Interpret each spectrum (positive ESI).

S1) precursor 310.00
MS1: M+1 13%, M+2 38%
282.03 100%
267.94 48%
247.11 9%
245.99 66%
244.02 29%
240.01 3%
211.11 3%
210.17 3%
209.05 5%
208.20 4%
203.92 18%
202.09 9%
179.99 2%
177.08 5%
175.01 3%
Likely inorganic or metal-containing ion. A better scan would help confirm this. Retention 0.0 min. Energy setting: 35.

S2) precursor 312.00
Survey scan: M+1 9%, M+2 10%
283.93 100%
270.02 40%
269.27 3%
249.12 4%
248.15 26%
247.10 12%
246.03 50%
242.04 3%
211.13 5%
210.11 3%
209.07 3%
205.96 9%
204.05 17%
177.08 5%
Likely inorganic or metal-containing ion. A better scan would help confirm this. Retention 0.0 min. Energy setting: 35.

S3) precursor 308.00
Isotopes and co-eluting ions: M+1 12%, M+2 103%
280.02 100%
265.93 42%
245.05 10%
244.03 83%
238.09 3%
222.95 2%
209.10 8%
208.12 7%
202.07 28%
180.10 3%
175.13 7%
Likely inorganic or metal-containing ion. A better scan would help confirm this. Retention 0.1 min. Energy setting: 35.

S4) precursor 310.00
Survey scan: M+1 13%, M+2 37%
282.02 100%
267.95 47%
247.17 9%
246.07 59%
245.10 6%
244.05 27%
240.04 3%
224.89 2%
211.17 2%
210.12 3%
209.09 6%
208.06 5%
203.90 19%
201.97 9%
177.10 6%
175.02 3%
Likely inorganic or metal-containing ion. A better scan would help confirm this. Retention 0.1 min. Energy setting: 35.

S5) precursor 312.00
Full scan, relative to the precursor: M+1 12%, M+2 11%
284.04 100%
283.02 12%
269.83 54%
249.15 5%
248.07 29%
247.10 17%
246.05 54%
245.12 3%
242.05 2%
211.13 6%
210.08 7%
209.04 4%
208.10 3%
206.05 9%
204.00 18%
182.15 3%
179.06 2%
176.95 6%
Likely inorganic or metal-containing ion. A better scan would help confirm this. Retention 0.1 min. Energy setting: 35.

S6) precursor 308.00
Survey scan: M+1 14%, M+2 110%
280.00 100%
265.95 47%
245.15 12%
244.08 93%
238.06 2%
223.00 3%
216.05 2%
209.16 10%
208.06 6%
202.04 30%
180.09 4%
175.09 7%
Likely inorganic or metal-containing ion. A better scan would help confirm this. Retention 0.1 min. Energy setting: 35.

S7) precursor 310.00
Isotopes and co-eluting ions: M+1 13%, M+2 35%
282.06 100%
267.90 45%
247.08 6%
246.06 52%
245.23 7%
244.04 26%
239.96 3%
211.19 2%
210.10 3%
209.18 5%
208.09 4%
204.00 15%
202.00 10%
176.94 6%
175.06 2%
Likely inorganic or metal-containing ion. A better scan would help confirm this. Retention 0.1 min. Energy setting: 35.

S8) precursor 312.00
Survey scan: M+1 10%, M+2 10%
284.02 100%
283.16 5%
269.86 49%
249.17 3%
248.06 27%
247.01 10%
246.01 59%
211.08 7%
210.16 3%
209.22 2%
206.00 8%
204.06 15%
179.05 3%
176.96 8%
Likely inorganic or metal-containing ion. A better scan would help confirm this. Retention 0.1 min. Energy setting: 35.

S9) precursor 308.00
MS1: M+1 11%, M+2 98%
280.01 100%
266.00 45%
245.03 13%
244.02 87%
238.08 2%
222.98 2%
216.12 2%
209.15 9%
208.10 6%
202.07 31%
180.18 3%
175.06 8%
Likely inorganic or metal-containing ion. A better scan would help confirm this. Retention 0.1 min. Energy setting: 35.

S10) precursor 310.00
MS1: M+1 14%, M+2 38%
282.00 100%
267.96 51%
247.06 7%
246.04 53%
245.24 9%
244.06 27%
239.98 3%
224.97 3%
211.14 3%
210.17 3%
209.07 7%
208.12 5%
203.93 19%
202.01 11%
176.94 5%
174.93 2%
Likely inorganic or metal-containing ion. A better scan would help confirm this. Retention 0.1 min. Energy setting: 35.

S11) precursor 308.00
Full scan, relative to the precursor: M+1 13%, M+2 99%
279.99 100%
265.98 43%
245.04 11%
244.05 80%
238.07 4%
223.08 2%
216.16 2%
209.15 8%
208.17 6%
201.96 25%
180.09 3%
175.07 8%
Likely inorganic or metal-containing ion. A better scan would help confirm this. Retention 0.2 min. Energy setting: 35.

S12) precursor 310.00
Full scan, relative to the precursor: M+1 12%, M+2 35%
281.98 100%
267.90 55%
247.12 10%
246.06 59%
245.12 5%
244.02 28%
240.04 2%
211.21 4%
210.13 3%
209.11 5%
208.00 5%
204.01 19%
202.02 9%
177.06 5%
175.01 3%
Likely inorganic or metal-containing ion. A better scan would help confirm this. Retention 0.2 min. Energy setting: 35.

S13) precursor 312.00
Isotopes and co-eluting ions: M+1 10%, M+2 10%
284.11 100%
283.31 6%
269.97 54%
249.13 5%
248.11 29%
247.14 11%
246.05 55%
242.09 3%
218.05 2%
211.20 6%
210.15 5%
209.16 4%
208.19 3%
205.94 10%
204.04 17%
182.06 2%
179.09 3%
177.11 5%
Likely inorganic or metal-containing ion. A better scan would help confirm this. Retention 0.2 min. Energy setting: 35.

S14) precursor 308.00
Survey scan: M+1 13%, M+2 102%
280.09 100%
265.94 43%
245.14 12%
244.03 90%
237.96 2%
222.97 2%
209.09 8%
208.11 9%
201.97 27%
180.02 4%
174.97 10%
Likely inorganic or metal-containing ion. A better scan would help confirm this. Retention 0.2 min. Energy setting: 35.

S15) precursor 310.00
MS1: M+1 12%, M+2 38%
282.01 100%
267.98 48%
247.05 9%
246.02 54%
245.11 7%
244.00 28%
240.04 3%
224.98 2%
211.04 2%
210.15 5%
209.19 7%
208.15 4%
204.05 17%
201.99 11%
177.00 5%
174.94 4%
Likely inorganic or metal-containing ion. A better scan would help confirm this. Retention 0.2 min. Energy setting: 35.

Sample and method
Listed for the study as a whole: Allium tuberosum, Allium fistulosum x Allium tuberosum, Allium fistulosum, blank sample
MS platform: LTQ-FT (Thermo Fisher Scientific)
This injection: cultivar: Nissatonegi; tissue: leaf; organism: Allium fistulosum
Project: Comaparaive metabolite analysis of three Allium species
